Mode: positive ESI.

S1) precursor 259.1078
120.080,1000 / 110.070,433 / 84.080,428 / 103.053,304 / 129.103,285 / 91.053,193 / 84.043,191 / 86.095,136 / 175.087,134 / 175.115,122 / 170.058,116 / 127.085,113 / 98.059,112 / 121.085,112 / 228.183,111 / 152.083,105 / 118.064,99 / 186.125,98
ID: Small ions: 84.080 C5H10N+. Often a marker: 84.080 (lysine or pipecolate immonium); isomers are possible. No formula scored well. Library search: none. Elutes at 2.3 min.

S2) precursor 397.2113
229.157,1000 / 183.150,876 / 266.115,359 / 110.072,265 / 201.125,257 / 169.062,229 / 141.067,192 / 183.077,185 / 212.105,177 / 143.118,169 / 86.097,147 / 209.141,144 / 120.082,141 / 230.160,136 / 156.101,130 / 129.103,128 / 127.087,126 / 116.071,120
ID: Likely formula C18H28N4O6 ([M+H]+, ion C18H29N4O6+). This scan alone may not settle the call. Confidence 0.80. Elutes at 3.1 min.
Peak assignments: 183.150: C10H19N2O+; 183.077: C8H11N2O3+; 169.062: C7H9N2O3+; 143.118: C7H15N2O+; 141.067: C6H9N2O2+; 129.103: C6H13N2O+; 127.087: C6H11N2O+; 120.082: C8H10N+; 116.071: C5H10NO2+; 110.072: C5H8N3+; 86.097: C5H12N+

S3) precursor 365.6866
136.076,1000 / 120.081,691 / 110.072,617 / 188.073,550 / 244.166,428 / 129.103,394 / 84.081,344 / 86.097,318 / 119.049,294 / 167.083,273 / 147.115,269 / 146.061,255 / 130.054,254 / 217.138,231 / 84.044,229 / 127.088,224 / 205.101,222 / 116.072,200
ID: Small ions: 116.072 C5H10NO2+, 86.097 C5H12N+, 84.081 C5H10N+. Often a marker: 86.097 (leucine or isoleucine immonium), 84.081 (lysine or pipecolate immonium); isomers are possible. No formula scored well. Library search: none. Elutes at 3.1 min.

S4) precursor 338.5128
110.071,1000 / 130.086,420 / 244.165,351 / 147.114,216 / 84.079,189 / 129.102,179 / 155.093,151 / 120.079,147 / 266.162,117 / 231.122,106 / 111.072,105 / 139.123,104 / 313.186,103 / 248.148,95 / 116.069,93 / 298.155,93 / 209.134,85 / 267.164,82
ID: Small ions: 84.079 C5H10N+. Often a marker: 84.079 (lysine or pipecolate immonium); isomers are possible. No formula scored well. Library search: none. Elutes at 4.0 min.

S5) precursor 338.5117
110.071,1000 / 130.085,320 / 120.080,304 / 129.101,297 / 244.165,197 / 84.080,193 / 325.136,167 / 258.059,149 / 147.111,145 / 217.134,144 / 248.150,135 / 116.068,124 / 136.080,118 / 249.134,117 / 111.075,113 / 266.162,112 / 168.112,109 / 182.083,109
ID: Small ions: 84.080 C5H10N+. Often a marker: 84.080 (lysine or pipecolate immonium); isomers are possible. No formula scored well. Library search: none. Elutes at 4.5 min.

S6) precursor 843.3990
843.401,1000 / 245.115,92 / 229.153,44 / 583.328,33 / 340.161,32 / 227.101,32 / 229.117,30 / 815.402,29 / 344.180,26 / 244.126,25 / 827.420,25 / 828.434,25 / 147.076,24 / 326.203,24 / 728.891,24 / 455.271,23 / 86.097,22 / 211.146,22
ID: Best ion formula, uncertain: C41H56N8NaO10+. This ion alone may not settle the call. Confidence 0.68. Elutes at 4.6 min.
Peak assignments: 843.401: precursor; 815.402: C40H56N8NaO9+ loss of CO; 147.076: C5H11N2O3+; 86.097: C5H12N+

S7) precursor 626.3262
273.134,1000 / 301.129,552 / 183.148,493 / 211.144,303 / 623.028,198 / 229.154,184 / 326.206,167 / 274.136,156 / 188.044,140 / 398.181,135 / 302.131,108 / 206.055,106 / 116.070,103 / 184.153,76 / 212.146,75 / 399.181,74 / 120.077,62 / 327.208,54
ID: Likely formula C31H43N7O7 ([M+H]+, ion C31H44N7O7+). Confidence 0.84. Elutes at 4.8 min.
Peak assignments: 229.154: C11H21N2O3+; 211.144: C11H19N2O2+; 188.044: C9H6N3O2+; 183.148: C10H19N2O+; 120.077: C3H10N3O2+; 116.070: C5H10NO2+

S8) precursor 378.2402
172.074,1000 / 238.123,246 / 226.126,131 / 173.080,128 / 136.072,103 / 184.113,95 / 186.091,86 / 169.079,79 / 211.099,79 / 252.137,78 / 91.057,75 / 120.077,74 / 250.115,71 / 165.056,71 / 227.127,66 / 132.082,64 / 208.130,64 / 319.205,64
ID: Best ion formula, uncertain: C25H32NO2+. This ion alone may not settle the call. Confidence 0.58. Elutes at 4.8 min.
Peak assignments: 319.205: C23H27O+ loss of C2H5NO; 252.137: C17H18NO+ loss of C8H14O; 238.123: C16H16NO+ loss of C9H16O; 186.091: C12H12NO+ loss of C13H20O; 184.113: C13H14N+ loss of C12H18O2; 172.074: C11H10NO+; 132.082: C9H10N+

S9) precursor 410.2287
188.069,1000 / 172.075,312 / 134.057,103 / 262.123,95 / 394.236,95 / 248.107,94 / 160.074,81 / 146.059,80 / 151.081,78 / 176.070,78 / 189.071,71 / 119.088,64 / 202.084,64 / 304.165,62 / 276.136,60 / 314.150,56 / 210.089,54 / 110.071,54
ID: Tentative formulas, best first: C20H32N3O6+ 0.34. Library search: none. Elutes at 4.8 min.

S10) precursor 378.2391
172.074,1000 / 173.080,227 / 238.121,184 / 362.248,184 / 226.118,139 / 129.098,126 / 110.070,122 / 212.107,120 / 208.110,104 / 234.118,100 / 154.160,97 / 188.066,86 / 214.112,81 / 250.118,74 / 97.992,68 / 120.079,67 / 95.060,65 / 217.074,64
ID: Best ion formula, uncertain: C25H32NO2+. This ion alone may not settle the call. Confidence 0.60. Elutes at 4.8 min.
Peak assignments: 238.121: C16H16NO+ loss of C9H16O; 212.107: C14H14NO+ loss of C11H18O; 208.110: C15H14N+ loss of C10H18O2; 172.074: C11H10NO+; 154.160: C10H20N+; 120.079: C8H10N+

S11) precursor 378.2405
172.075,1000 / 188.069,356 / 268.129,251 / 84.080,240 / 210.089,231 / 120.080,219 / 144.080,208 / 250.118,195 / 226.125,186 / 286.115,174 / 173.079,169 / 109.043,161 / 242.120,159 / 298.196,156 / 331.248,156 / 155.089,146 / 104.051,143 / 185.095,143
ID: Small ions: 84.080 C5H10N+. Often a marker: 84.080 (lysine or pipecolate immonium); isomers are possible. Tentative formulas, best first: C18H37NO5P+ 0.32. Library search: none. Elutes at 4.9 min.

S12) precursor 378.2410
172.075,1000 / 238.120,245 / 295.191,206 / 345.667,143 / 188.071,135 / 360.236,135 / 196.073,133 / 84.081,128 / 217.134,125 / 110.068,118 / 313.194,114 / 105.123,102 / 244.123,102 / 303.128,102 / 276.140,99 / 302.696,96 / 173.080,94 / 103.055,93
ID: Tentative formulas, best first: C25H32NO2+ 0.58. The first would be C25H31NO2 as [M+H]+. Assuming C25H32NO2+: peaks explained: 360.236 C25H30NO+, 313.194 C24H25+, 276.140 C19H18NO+, 238.120 C16H16NO+, 188.071 C11H10NO2+, 172.075 C11H10NO+, 103.055 C8H7+, 84.081 C5H10N+. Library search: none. Elutes at 5.0 min.

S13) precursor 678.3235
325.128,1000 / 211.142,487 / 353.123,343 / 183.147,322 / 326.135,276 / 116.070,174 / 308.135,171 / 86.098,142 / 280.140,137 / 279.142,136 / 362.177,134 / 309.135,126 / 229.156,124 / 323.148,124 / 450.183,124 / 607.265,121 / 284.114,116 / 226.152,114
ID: Small ions: 116.070 C5H10NO2+, 86.098 C5H12N+. No formula scored well. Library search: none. Elutes at 5.1 min.

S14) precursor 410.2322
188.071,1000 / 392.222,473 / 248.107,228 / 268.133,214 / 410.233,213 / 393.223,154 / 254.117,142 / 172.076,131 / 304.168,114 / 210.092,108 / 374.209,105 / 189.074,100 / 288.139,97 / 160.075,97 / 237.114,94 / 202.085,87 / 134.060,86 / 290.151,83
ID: Losses from the precursor: H2O to 392.222, 2 H2O to 374.209. Tentative formulas, best first: C17H36N3O6S+ 0.09. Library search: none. Elutes at 5.1 min.

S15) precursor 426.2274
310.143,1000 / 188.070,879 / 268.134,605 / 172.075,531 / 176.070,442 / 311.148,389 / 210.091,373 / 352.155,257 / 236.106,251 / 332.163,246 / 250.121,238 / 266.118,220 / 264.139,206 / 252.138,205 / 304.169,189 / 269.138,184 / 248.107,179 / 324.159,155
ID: Likely formula C25H31NO5 ([M+H]+, ion C25H32NO5+). Confidence 0.79. Elutes at 5.1 min.
Peak assignments: 352.155: C21H22NO4+ loss of C4H10O; 332.163: C22H22NO2+ loss of C3H10O3; 324.159: C20H22NO3+ loss of C5H10O2; 310.143: C19H20NO3+ loss of C6H12O2; 304.169: C21H22NO+ loss of C4H10O4; 268.134: C17H18NO2+ loss of C8H14O3; 266.118: C17H16NO2+ loss of C8H16O3; 264.139: C18H18NO+ loss of C7H14O4; 252.138: C17H18NO+ loss of C8H14O4; 250.121: C17H16NO+ loss of C8H16O4; 248.107: C17H14NO+ loss of C8H18O4; 236.106: C16H14NO+ loss of C9H18O4; 210.091: C14H12NO+; 188.070: C11H10NO2+; 176.070: C10H10NO2+; 172.075: C11H10NO+

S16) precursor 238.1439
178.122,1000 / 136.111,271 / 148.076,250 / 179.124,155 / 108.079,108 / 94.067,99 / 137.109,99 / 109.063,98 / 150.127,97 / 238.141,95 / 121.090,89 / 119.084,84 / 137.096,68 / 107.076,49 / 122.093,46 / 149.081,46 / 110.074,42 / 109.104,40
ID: Likely formula C13H19NO3 ([M+H]+, ion C13H20NO3+). Confidence 0.81. Elutes at 5.1 min.
Peak assignments: 178.122: C11H16NO+ loss of C2H4O2; 150.127: C10H16N+ loss of C3H4O3; 148.076: C9H10NO+ loss of C4H10O2; 137.096: C9H13O+ loss of C4H7NO2; 136.111: C9H14N+ loss of C4H6O3; 119.084: C9H11+ loss of C4H9NO3; 109.063: C7H9O+ loss of C6H11NO2; 108.079: C7H10N+ loss of C6H10O3

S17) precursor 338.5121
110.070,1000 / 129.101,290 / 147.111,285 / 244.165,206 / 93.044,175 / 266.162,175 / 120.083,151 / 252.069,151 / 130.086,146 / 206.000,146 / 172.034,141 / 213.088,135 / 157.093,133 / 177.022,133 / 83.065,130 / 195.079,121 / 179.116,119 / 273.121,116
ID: No formula scored well. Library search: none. Elutes at 5.1 min.

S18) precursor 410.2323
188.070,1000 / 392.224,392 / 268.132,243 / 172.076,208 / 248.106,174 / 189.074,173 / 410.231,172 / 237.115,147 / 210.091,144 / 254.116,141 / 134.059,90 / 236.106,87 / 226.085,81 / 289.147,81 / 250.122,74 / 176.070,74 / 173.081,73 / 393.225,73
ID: A weak lead: LPE 13:1, C18H36NO7P, [M+H]+. This scan alone may not settle the call. Confidence 0.55. Elutes at 5.1 min.
Peak assignments: 410.231: precursor; 392.224: C18H35NO6P+ loss of H2O; 268.132: C10H23NO5P+ loss of C8H14O2; 254.116: C9H21NO5P+ loss of C9H16O2; 250.122: C10H21NO4P+ loss of C8H16O3; 248.106: C10H19NO4P+ loss of C8H18O3; 236.106: C9H19NO4P+ loss of C9H18O3; 226.085: C7H17NO5P+ loss of C11H20O2; 176.070: C10H10NO2+; 172.076: C11H10NO+; 134.059: C8H8NO+

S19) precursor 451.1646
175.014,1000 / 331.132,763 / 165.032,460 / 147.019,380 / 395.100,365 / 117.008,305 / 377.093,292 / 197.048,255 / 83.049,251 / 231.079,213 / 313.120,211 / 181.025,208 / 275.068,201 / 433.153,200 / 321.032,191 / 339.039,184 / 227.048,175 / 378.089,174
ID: Best ion formula, uncertain: C19H33O8P2+. Confidence 0.61. Elutes at 5.2 min.
Peak assignments: 433.153: C19H31O7P2+ loss of H2O; 395.100: C15H25O8P2+ loss of C4H8; 377.093: C15H23O7P2+ loss of C4H10O; 339.039: C11H17O8P2+ loss of C8H16; 321.032: C11H15O7P2+ loss of C8H18O; 313.120: C15H22O5P+ loss of C4H11O3P; 197.048: C6H15O3P2+; 181.025: C5H10O5P+; 175.014: C6H8O4P+; 147.019: C5H8O3P+; 83.049: C5H7O+

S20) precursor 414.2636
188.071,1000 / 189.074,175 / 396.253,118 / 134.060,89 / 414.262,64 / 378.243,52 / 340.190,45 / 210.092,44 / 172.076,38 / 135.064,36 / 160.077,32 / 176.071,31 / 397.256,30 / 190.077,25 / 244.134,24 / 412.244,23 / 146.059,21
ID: Likely formula C25H35NO4 ([M+H]+, ion C25H36NO4+). Confidence 0.90. Elutes at 5.3 min.
Peak assignments: 414.262: precursor; 396.253: C25H34NO3+ loss of H2O; 378.243: C25H32NO2+ loss of 2 H2O; 340.190: C21H26NO3+ loss of C4H10O; 210.092: C14H12NO+; 188.071: C11H10NO2+; 134.060: C8H8NO+

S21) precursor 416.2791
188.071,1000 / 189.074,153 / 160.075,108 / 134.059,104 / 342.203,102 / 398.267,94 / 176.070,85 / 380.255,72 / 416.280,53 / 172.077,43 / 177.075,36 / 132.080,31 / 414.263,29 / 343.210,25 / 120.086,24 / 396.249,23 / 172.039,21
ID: Likely formula C25H37NO4 ([M+H]+, ion C25H38NO4+). Confidence 0.89. Elutes at 5.5 min.
Peak assignments: 416.280: precursor; 398.267: C25H36NO3+ loss of H2O; 380.255: C25H34NO2+ loss of 2 H2O; 342.203: C21H28NO3+ loss of C4H10O; 188.071: C11H10NO2+; 176.070: C10H10NO2+; 172.077: C11H10NO+; 160.075: C10H10NO+; 134.059: C8H8NO+

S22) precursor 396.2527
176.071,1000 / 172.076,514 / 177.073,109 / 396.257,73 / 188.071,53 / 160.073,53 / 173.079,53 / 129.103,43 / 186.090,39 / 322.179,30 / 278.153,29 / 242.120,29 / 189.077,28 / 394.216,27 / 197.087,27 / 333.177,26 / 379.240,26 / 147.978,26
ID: Likely formula C25H33NO3 ([M+H]+, ion C25H34NO3+). Confidence 0.83. Elutes at 5.6 min.
Peak assignments: 396.257: precursor; 188.071: C11H10NO2+; 176.071: C10H10NO2+; 172.076: C11H10NO+

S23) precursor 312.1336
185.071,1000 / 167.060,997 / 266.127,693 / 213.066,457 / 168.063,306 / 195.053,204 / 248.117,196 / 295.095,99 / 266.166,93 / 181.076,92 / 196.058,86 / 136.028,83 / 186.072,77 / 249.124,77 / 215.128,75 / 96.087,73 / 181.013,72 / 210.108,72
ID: Tentatively CC(C)C(NC(=O)c1cc2c(cn1)[nH]c1ccccc12)C(=O)O (C17H17N3O3, [M+H]+). Confidence 0.54. Elutes at 5.7 min.
Peak assignments: 266.127: C16H16N3O+ loss of CH2O2; 248.117: C16H14N3+ loss of CH2O2 + H2O; 213.066: C12H9N2O2+ loss of C5H9NO; 185.071: C11H9N2O+ loss of C6H9NO2; 181.076: C12H9N2+ loss of C5H9NO3; 167.060: C11H7N2+ loss of C6H11NO3
Possible structures for C17H17N3O3 [M+H]+ (probability): CC(C)C(NC(=O)c1cc2c(cn1)[nH]c1ccccc12)C(=O)O (54%); CC(C)C(NC(=O)c1nccc2c1[nH]c1ccccc12)C(=O)O (in silico) (5%); other (41%)

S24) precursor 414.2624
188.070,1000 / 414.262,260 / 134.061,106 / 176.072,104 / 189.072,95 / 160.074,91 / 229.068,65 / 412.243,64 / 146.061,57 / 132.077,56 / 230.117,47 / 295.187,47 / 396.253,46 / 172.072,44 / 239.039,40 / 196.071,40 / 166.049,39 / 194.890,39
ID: Likely formula C25H35NO4 ([M+H]+, ion C25H36NO4+). This scan alone may not settle the call. Confidence 0.86. Elutes at 5.8 min.
Peak assignments: 414.262: precursor; 396.253: C25H34NO3+ loss of H2O; 295.187: C17H27O4+ loss of C8H9N; 230.117: C14H16NO2+ loss of C11H20O2; 188.070: C11H10NO2+; 176.072: C10H10NO2+; 160.074: C10H10NO+; 146.061: C9H8NO+; 134.061: C8H8NO+

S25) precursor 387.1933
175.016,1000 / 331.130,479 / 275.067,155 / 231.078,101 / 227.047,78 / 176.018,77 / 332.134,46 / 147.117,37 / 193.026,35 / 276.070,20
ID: Best ion formula, uncertain: C19H32O6P+. Confidence 0.66. Elutes at 5.8 min.
Peak assignments: 331.130: C15H24O6P+ loss of C4H8; 275.067: C11H16O6P+ loss of C8H16; 231.078: C10H16O4P+ loss of C9H16O2; 227.047: C10H12O4P+ loss of C9H20O2; 175.016: C6H8O4P+
Possible structures for C19H31O6P [M+H]+ (probability): CC(C)(C)c1ccc(OP2(=O)OCC(CO)(CO)CO2)c(C(C)(C)C)c1 (in silico) (18%); other (82%)

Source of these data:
Source given for the study: environmental samples
MS platform: maXis
Preparation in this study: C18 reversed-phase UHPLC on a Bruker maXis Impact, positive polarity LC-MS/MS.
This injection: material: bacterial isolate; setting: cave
Study: Cave Bacteria Metabolic Profiling
Keywords: Cave Bacteria
